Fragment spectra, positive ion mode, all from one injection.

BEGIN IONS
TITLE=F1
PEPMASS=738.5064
120.967 5
184.073 4
195.002 4
306.280 44 C20H36NO+
307.282 9
308.295 43 C20H38NO+
309.301 8
313.276 13 C19H37O3+
314.279 5
337.271 8 C19H38NaO3+
339.291 7 C21H39O3+
415.222 7 C19H37NaO6P+
426.238 5 C20H38NNaO5P+
433.233 100 C19H39NaO7P+
434.238 22
435.235 5
457.233 3
738.505 15 precursor
END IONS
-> Likely LNAPE 16:0/N-18:2, CCCCCC=CCC=CCCCCCCCC(=O)NCCOP(=O)(O)OCC(O)COC(=O)CCCCCCCCCCCCCCC or a close isomer (C39H74NO8P, [M+Na]+). Class: Glycerophospholipids. Eluted at 8.4 min.
Ranked candidates for C39H74NO8P [M+Na]+: LNAPE 16:0/N-18:2, CCCCCC=CCC=CCCCCCCCC(=O)NCCOP(=O)(O)OCC(O)COC(=O)CCCCCCCCCCCCCCC, p=79%; not listed, p=21%

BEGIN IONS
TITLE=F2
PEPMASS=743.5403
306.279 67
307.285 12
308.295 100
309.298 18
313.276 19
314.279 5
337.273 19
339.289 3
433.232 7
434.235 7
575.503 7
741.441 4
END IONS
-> Best ion formula, uncertain: C41H77NO8P+. The selected precursor is its M+1 isotope peak. Eluted at 8.4 min.

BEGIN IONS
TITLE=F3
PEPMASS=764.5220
105.070 4
120.966 8
124.999 4
184.074 100
185.076 20
186.078 20
195.002 13
306.286 4
313.273 8
337.271 10 C19H38NaO3+
339.287 7 C19H40NaO3+
426.236 6
428.256 7
433.230 11
437.206 15 C21H35NaO6P+
439.215 4
457.235 81
458.232 14 C22H37NO7P+
459.248 31 C21H41NaO7P+
460.255 10
461.247 4
563.379 4
633.450 8
651.464 5
761.485 30
761.576 6
762.499 10
764.516 15 precursor
END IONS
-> Best ion formula, uncertain: C41H76NNaO8P+. This ion alone may not settle the call. Eluted at 8.6 min.

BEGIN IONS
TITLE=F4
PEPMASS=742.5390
195.002 4
306.279 74 C20H36NO+
307.283 15
308.295 100 C20H38NO+
309.299 27
313.273 11 C19H37O3+
314.279 4
337.273 14 C21H37O3+
339.288 9
433.232 20
434.238 20
435.243 5
575.503 3
739.508 3
END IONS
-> Best ion formula, uncertain: C41H77NO8P+. Class: Glycerophospholipids. Eluted at 8.7 min.
Ranked candidates for C41H76NO8P [M+H]+: LNAPE 18:1/N-18:2, CCCCCC=CCC=CCCCCCCCC(=O)NCCOP(=O)(O)OCC(O)COC(=O)CCCCCCCC=CCCCCCCCC, p=30%; not listed, p=70%

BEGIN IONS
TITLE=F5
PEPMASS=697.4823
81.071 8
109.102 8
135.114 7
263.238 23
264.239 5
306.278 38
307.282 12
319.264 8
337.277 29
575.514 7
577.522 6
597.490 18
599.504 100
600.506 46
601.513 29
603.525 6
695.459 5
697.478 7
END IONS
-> Likely formula C39H69O8P ([M+H]+, ion C39H70O8P+). Eluted at 8.7 min.

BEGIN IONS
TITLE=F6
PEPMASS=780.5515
146.982 14 C2H5NaO4P+
184.074 100
185.077 4
575.506 4
597.487 10
598.487 3
721.478 8 C39H71NaO8P+ (loss of C3H9N)
722.482 4
780.551 12 precursor
END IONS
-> Best ion formula, uncertain: C42H80NNaO8P+. Eluted at 8.8 min.

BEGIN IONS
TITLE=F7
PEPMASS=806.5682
86.096 11 C5H12N+
121.102 6 C9H13+
123.115 5
146.981 100 C2H5NaO4P+
147.986 5
184.074 10
206.022 7
535.205 5
549.188 7
601.514 29
602.521 15
621.499 7 C36H71NaO4P+ (loss of C8H11NO4)
623.502 84
624.508 32
625.512 7
626.500 5
678.301 4
717.327 4
747.492 53
748.499 19
749.527 11
764.416 5
806.569 86 precursor
END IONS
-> Best ion formula, uncertain: C44H82NNaO8P+. Class: Glycerophospholipids. Eluted at 8.8 min.

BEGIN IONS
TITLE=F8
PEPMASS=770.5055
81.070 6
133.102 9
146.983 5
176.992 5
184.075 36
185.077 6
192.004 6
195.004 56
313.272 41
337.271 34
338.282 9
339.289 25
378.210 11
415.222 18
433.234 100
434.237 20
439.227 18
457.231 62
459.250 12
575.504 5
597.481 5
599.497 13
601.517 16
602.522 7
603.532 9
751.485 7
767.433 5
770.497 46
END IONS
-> Fragments with one fitting formula: 133.102 C10H13+, 81.070 C6H9+. Eluted at 8.9 min.

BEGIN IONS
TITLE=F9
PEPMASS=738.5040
120.966 4
184.073 34
185.077 7
195.004 5 C3H9NaO6P+
306.280 81 C20H36NO+
307.284 11
308.296 100 C20H38NO+
309.299 12
313.276 14 C22H35N+•
337.275 5 C21H37O3+
339.287 5 C19H40NaO3+
415.220 4
426.241 4
433.233 87 C19H39NaO7P+
434.235 20
738.502 12 precursor
END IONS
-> Likely LNAPE 16:0/N-18:2, CCCCCC=CCC=CCCCCCCCC(=O)NCCOP(=O)(O)OCC(O)COC(=O)CCCCCCCCCCCCCCC or a close isomer (C39H74NO8P, [M+Na]+). Class: Glycerophospholipids. Eluted at 8.9 min.
Ranked candidates for C39H74NO8P [M+Na]+: LNAPE 16:0/N-18:2, CCCCCC=CCC=CCCCCCCCC(=O)NCCOP(=O)(O)OCC(O)COC(=O)CCCCCCCCCCCCCCC, p=79%; not listed, p=21%

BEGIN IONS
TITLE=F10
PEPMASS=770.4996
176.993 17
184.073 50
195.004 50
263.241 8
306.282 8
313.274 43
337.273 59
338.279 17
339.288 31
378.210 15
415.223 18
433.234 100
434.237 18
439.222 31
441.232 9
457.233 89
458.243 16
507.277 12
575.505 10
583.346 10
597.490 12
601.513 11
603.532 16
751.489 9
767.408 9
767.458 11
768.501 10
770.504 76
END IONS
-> Best ion formula, uncertain: C41H73NO10P+. This scan alone may not settle the call. Eluted at 9.0 min.

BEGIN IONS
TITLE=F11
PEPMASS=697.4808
79.054 4 C6H7+
81.069 5
95.085 9
109.102 10 C8H13+
121.101 4 C9H13+
123.116 5
133.100 5
135.117 4 C10H15+
137.133 5 C10H17+
155.012 6
161.131 5
173.022 4 C3H10O6P+
175.147 6
245.229 8
263.237 16 C18H31O+
306.280 18
307.284 7
311.298 7
337.278 13
338.275 7
575.508 6
597.492 12
598.492 5
599.503 100 C39H67O4+ (loss of H3PO4)
600.505 51
601.514 9
603.546 5
695.460 8
END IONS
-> Likely formula C39H69O8P ([M+H]+, ion C39H70O8P+). Class: Glycerophospholipids. Eluted at 9.0 min.

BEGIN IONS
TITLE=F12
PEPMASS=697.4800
81.069 7 C6H9+
91.056 3
95.085 6 C7H11+
107.086 5 C8H11+
109.101 7 C8H13+
120.967 3
123.117 11 C9H15+
135.119 4
137.132 5 C10H17+
147.120 6
149.133 5 C11H17+
151.150 3
155.010 7 C3H8O5P+
163.148 5 C12H19+
245.227 7 C18H29+
263.237 20 C18H31O+
306.281 14
311.290 5
337.274 17 C21H37O3+
338.279 3
575.506 4
597.489 7 C39H65O4+ (loss of H5O4P)
598.484 6
599.503 100 C39H67O4+ (loss of H3PO4)
600.508 62
601.514 16
602.500 3
695.461 7
END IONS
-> Tentatively the lipid PA 36:4 (C39H69O8P, [M+H]+). Eluted at 9.0 min.

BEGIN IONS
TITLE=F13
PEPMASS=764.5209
184.073 100
185.077 19
186.079 5
195.003 3
457.233 26 C21H39NaO7P+
458.238 6
459.248 17 C21H41NaO7P+
460.251 4
761.489 3
761.584 10
762.499 3
762.584 3
764.522 6 precursor
END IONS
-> Composition C41H76NNaO8P+; not identified further. Class: Glycerophospholipids. This scan alone may not settle the call. Eluted at 9.1 min.

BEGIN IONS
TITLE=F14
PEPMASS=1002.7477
304.265 6 C20H34NO+
306.280 100 C20H36NO+
307.282 19
308.297 8
576.510 4
598.485 7 C38H64NO4+
599.501 32
600.503 20
601.512 7
602.536 5 C35H72NO6+
695.465 4
723.513 6
780.559 5 C44H79NO8P+
782.571 5 C44H81NO8P+
806.565 13
807.578 6
END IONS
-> Likely formula C59H104NO9P ([M+H]+, ion C59H105NO9P+). Class: Glycerophospholipids. Eluted at 9.2 min.
Ranked candidates for C59H104NO9P [M+H]+: CCCCCC=CCC=CCCCCCCCC(=O)NCCOP(=O)(O)OCC(COC(=O)CCCCCCCC=CCC=CCCCCC)OC(=O)CCCCCCCC=CCC=CCCCCC, p=30%; CCCC=CCC=CCCCCCCCC(=O)OCC(COP(=O)(O)OCCNC(=O)CCCCCCCC=CCC=CCCCCC)OC(=O)CCCCCCCCCC=CCC=CCCCCC, p=6%; not listed, p=64%

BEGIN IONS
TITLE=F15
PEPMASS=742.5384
306.279 87 C20H36NO+
307.283 16
308.295 100 C20H38NO+
309.299 24
313.276 6 C19H37O3+
337.273 8 C21H37O3+
339.292 4
433.234 11
434.235 8
461.207 4
END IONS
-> Best ion formula, uncertain: C41H77NO8P+. Class: Glycerophospholipids. Eluted at 9.2 min.
Ranked candidates for C41H76NO8P [M+H]+: LNAPE 18:1/N-18:2, CCCCCC=CCC=CCCCCCCCC(=O)NCCOP(=O)(O)OCC(O)COC(=O)CCCCCCCC=CCCCCCCCC, p=30%; not listed, p=70%

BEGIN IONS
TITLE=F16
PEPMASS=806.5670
86.097 10 C5H12N+
146.982 100 C2H5NaO4P+
184.074 9
247.242 3
265.251 5 C16H34NaO+
467.251 7
504.342 5 C24H52NNaO6P+
601.519 16
602.524 17
603.529 11
604.536 5
621.488 7
623.499 78
624.503 23
625.517 18
626.524 10 C35H74NNaO4P+ (loss of C9H8O4)
745.477 4
747.495 60 C41H73NaO8P+ (loss of C3H9N)
748.496 21
749.508 17
750.507 10 C40H74NNaO8P+ (loss of C4H8)
751.519 5
763.422 9
764.430 4
803.459 3
806.567 96 precursor
END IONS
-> Best ion formula, uncertain: C44H82NNaO8P+. Class: Glycerophospholipids. Eluted at 9.3 min.

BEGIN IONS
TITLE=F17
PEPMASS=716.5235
120.967 4
263.239 4
282.279 5 C18H36NO+
306.279 100 C20H36NO+
307.283 22
308.294 15 C20H38NO+
309.297 3
313.273 6
575.503 28 C37H67O4+ (loss of C2H8NO4P)
576.507 12
577.512 4
599.500 9
600.509 3
621.486 11 C34H70O7P+ (loss of C5H5NO)
622.489 4
END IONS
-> [M+H]+ of C39H74NO8P; a weak lead is LNAPE 16:0/N-18:2, CCCCCC=CCC=CCCCCCCCC(=O)NCCOP(=O)(O)OCC(O)COC(=O)CCCCCCCCCCCCCCC or something close to it. Eluted at 9.4 min.
Ranked candidates for C39H74NO8P [M+H]+: LNAPE 16:0/N-18:2, CCCCCC=CCC=CCCCCCCCC(=O)NCCOP(=O)(O)OCC(O)COC(=O)CCCCCCCCCCCCCCC, p=61%; not listed, p=39%

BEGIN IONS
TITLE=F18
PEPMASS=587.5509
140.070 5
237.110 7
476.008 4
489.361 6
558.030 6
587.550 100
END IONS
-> Composition C36H72N2NaO2+; not identified further. This ion alone may not settle the call. Eluted at 9.4 min.

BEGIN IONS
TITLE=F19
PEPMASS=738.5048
120.966 6
164.008 8 C2H8NNaO4P+
184.074 44
185.077 7
306.279 81 C20H36NO+
307.283 11
308.295 100 C20H38NO+
309.299 12
313.275 6 C19H37O3+
339.291 5 C21H39O3+
433.233 62 C19H39NaO7P+
434.237 10
461.204 7
575.499 4
601.521 3
738.503 10
END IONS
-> Likely formula C39H74NO8P ([M+Na]+, ion C39H74NNaO8P+). Class: Glycerophospholipids. This scan alone may not settle the call. Eluted at 9.5 min.

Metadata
Source given for the study: food metagenome
MS platform: maXis
Preparation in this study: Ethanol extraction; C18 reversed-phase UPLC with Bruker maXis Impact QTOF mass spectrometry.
Extract: ethanol
Material: food
Method: C18 RP-UPLC, Bruker maXis Impact QTOF
Title: ONR - Human Diet - QTOF
Keywords: food
Accession: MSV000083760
